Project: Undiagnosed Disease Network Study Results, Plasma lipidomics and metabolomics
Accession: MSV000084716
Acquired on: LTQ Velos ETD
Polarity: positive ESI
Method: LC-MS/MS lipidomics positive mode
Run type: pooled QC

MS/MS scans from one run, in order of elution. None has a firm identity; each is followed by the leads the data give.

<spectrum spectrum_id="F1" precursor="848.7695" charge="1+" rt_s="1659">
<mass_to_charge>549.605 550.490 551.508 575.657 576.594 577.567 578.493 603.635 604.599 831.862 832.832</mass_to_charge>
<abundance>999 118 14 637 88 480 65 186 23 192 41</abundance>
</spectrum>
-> The ion is C53H102NO6+. A better scan would help confirm this.

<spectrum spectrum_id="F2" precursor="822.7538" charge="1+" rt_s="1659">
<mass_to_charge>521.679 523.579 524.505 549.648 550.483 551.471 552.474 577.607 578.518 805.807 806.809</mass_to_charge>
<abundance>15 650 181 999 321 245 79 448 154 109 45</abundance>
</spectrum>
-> Tentative composition C51H100NO6+. Much of the strong signal is not assigned to this ion.

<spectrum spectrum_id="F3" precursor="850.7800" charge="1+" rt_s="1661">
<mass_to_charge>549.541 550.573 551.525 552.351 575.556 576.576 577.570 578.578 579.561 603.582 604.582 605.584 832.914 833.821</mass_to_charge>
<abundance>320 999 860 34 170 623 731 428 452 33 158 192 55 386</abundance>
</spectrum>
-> Tentative composition C53H102NO6+. What was isolated is the M+2 isotope of that ion.

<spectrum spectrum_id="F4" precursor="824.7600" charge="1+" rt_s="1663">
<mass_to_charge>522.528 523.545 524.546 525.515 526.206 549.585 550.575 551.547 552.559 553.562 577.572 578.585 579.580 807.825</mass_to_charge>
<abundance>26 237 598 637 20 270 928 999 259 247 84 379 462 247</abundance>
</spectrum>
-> Tentative composition C51H100NO6+. What was isolated is the M+2 isotope of that ion.

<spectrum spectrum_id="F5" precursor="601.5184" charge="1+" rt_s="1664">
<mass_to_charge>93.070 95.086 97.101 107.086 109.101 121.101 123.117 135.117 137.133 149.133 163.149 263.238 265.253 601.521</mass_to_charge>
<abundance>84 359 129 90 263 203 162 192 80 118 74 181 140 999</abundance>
<assignment>"C7H9+" "C7H11+" "C7H13+" "C8H11+" "C8H13+" "C9H13+" "C9H15+" "C10H15+" "C10H17+" "C11H17+" "C12H19+" "C18H31O+" "C18H33O+" "C39H69O4+ (precursor)"</assignment>
</spectrum>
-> C39H69O4+; most likely C39H70O5 as [M+H-H2O]+. No structure assigned. (p = 0.85)

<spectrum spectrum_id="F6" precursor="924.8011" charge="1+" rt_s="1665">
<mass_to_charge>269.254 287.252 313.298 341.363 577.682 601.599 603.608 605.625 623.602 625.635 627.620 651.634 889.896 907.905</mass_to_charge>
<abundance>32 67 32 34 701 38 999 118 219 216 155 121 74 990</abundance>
<assignment>"" "" "" "" "" "" "C41H79O2+" "C41H81O2+" "C43H77NO+•" "" "" "C45H81NO+•" "" ""</assignment>
</spectrum>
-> Tentative composition C59H106NO6+. (p = 0.85)

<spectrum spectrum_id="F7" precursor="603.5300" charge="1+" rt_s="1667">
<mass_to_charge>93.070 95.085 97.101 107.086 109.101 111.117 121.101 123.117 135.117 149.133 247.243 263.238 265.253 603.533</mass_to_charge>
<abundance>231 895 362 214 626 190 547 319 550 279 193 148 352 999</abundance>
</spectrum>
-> Tentative formulas, best first: C34H71N2O6+ (87% of fragment height). If C34H71N2O6+: peaks explained: 265.253 C18H33O+, 263.238 C18H31O+, 247.243 C18H31+, 149.133 C11H17+, 135.117 C10H15+, 123.117 C9H15+, 121.101 C9H13+, 111.117 C8H15+, 109.101 C8H13+, 107.086 C8H11+, 97.101 C7H13+, 95.085 C7H11+, 93.070 C7H9+. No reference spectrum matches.

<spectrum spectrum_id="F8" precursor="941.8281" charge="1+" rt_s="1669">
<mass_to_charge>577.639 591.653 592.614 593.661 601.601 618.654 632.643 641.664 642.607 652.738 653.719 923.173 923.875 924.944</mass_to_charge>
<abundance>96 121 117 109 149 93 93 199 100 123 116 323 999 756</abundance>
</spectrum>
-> The ion is C59H109N2O6+. Another ion of the same compound would help confirm this.

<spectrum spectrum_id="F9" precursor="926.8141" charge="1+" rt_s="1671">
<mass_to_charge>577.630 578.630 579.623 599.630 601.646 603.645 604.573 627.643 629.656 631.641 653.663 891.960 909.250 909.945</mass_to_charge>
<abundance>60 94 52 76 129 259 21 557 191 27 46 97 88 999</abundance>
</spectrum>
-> The ion is C59H108NO6+. A better scan would help confirm this.

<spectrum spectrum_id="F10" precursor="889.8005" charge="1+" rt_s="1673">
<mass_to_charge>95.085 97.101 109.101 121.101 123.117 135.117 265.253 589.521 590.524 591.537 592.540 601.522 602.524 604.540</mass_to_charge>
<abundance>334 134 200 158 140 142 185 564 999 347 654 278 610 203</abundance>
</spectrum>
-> Tentative composition C56H106NO6+. What was isolated is the M+1 isotope of that ion. (p = 0.75)

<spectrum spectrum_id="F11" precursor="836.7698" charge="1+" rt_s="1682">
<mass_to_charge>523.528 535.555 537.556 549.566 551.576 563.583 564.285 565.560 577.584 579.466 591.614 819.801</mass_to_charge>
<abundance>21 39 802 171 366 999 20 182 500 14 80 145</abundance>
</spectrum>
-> Tentative composition C52H102NO6+. A better scan would help confirm this.

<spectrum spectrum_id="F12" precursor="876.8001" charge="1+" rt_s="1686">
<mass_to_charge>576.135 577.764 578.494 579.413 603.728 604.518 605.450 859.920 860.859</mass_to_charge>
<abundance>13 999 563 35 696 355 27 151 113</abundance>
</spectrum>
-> Tentative composition C55H106NO6+. A better scan would help confirm this.

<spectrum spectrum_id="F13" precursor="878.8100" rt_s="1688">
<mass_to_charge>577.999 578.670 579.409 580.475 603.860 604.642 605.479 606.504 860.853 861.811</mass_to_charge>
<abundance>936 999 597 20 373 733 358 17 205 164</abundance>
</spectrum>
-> Tentative composition C55H106NO6+. What was isolated is the M+2 isotope of that ion.

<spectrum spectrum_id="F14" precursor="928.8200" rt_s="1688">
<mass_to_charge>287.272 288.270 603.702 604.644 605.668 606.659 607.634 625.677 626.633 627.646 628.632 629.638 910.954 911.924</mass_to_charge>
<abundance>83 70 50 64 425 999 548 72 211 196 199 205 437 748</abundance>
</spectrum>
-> Tentative composition C59H108NO6+. What was isolated is the M+2 isotope of that ion.

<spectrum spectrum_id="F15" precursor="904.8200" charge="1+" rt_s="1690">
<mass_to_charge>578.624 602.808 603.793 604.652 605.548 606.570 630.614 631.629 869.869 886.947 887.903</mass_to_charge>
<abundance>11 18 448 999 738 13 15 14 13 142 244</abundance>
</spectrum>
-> Tentative composition C57H108NO6+. What was isolated is the M+2 isotope of that ion.

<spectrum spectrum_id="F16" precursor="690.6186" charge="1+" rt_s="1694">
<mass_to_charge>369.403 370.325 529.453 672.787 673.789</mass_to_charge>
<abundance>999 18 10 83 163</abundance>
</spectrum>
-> Tentative composition C47H80NO2+. A better scan would help confirm this. Much of the strong signal is not assigned to this ion.

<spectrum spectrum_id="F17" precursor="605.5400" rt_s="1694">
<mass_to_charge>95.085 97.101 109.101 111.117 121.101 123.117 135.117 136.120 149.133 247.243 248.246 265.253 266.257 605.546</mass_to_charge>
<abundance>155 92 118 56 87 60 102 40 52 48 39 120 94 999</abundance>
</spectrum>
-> Fragments with one fitting formula: 149.133 C11H17+, 135.117 C10H15+, 123.117 C9H15+, 121.101 C9H13+, 111.117 C8H15+, 109.101 C8H13+, 97.101 C7H13+, 95.085 C7H11+. Formula: undetermined. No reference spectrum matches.

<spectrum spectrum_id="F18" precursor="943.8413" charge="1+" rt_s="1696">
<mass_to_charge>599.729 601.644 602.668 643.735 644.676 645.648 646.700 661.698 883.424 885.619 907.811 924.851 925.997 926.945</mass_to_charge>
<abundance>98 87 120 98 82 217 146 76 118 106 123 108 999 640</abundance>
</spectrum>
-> Tentative composition C59H111N2O6+. Another ion of the same compound would help confirm this.

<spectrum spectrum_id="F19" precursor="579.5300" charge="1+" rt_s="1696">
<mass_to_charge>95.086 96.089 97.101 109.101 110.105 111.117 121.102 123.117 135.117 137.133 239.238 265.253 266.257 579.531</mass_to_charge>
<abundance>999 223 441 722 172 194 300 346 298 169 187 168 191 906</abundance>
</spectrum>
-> Fragments with one fitting formula: 137.133 C10H17+, 135.117 C10H15+, 123.117 C9H15+, 121.102 C9H13+, 111.117 C8H15+, 109.101 C8H13+, 97.101 C7H13+, 95.086 C7H11+. Formula: undetermined. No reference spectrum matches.

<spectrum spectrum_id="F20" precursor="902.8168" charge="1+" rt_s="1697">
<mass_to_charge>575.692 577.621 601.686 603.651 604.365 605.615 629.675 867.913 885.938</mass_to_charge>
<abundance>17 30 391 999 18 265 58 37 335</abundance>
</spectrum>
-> The ion is C57H108NO6+. A better scan would help confirm this.

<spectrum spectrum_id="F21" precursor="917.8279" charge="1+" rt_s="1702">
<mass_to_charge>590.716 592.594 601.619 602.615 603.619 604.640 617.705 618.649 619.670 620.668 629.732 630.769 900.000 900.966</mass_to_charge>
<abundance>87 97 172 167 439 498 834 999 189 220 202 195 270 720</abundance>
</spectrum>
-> The ion is C57H109N2O6+. Another ion of the same compound would help confirm this.

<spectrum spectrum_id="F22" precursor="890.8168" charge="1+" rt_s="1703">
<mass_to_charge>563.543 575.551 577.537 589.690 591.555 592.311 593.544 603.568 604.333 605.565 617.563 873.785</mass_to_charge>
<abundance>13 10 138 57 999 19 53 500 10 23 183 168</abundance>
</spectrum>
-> The ion is C56H108NO6+. A better scan would help confirm this.

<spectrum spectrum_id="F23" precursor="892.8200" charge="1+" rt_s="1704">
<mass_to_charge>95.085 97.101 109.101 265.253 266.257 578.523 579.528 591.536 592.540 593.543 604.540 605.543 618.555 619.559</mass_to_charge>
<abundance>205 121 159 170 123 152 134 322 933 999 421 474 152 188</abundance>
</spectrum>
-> Tentative composition C56H108NO6+. What was isolated is the M+2 isotope of that ion.

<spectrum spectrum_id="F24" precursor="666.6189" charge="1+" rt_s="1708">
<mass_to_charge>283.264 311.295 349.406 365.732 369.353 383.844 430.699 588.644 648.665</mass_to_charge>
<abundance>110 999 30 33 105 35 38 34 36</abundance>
<assignment>"C18H35O2+" "C20H39O2+" "" "" "C27H45+" "" "" "" ""</assignment>
</spectrum>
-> C45H80NO2+; most likely C45H76O2 as [M+NH4]+. No structure assigned. (p = 0.84)

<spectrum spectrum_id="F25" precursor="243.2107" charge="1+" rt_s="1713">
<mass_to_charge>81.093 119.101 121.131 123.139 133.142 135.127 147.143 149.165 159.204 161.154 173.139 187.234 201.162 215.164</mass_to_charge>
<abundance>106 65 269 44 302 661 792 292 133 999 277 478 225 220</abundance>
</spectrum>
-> The ion is C18H27+. A better scan would help confirm this. Much of the strong signal is not assigned to this ion.

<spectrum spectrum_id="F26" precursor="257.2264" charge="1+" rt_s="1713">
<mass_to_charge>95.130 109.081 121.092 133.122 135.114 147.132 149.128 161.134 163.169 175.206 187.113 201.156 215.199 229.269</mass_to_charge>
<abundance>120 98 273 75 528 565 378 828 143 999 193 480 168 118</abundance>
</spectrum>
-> The ion is C19H29+. A better scan would help confirm this. Much of the strong signal is not assigned to this ion.

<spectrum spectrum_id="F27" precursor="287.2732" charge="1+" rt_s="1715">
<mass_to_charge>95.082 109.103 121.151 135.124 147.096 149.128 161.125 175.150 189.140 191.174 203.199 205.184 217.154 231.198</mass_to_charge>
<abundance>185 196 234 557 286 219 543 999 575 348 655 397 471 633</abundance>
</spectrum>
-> The ion is C21H35+. A better scan would help confirm this. Much of the strong signal is not assigned to this ion.

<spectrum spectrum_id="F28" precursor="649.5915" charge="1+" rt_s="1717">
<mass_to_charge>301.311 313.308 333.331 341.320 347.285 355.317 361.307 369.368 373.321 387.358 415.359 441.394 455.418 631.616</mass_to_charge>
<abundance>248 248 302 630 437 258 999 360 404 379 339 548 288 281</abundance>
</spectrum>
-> Tentative composition C45H77O2+. A better scan would help confirm this.

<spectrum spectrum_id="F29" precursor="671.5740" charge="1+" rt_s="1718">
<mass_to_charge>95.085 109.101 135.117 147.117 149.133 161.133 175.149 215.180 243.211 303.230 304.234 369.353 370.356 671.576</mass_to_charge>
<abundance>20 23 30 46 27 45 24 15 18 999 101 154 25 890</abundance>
<assignment>"" "" "" "C11H15+" "" "C12H17+" "" "" "" "C18H32NaO2+" "" "C27H45+" "" "C45H76NaO2+ (precursor)"</assignment>
</spectrum>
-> Tentatively the lipid CE 18:2 (C45H76O2, [M+Na]+). (p = 0.58)
